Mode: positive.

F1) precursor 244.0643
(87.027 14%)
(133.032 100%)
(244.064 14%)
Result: Candidate ion formulas, none certain: C10H14NO4S+ (100% of fragment height). If right, neutral C10H13NO4S, [M+H]+. If C10H14NO4S+: fragment formulas: 133.032 C5H9O2S+, 87.027 C4H7S+. Elutes at 151 s.

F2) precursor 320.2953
(91.055 35%) = C7H7+
(228.233 23%) = C14H30NO+ (loss of C7H8)
(320.295 100%) = precursor
Result: Composition C21H38NO+; not identified further. Confidence 1.00. Elutes at 405 s.
Structure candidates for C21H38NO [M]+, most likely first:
- 0.30 benzyl-(2-hydroxydodecyl)-dimethylazanium, CCCCCCCCCCC(O)C[N+](C)(C)Cc1ccccc1
- 0.05 benzyl-(11-hydroxydodecyl)-dimethylazanium, CC(O)CCCCCCCCCC[N+](C)(C)Cc1ccccc1
- 0.65 other

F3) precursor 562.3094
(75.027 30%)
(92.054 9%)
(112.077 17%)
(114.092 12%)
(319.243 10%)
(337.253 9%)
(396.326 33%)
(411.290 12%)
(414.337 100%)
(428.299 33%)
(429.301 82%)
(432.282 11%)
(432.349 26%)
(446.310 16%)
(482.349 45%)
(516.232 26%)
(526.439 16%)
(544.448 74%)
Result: Low-mass fragments fit 114.092 C6H12NO+, 112.077 C6H10NO+. Elutes at 413 s.

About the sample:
Sample origin: Mus musculus
MS platform: Q Exactive
Time: day 96
Method: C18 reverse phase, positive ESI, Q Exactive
Treatment: iron-deficient diet
Material: feces
Health: healthy
Extract: methanol-water (4:1)
Dataset: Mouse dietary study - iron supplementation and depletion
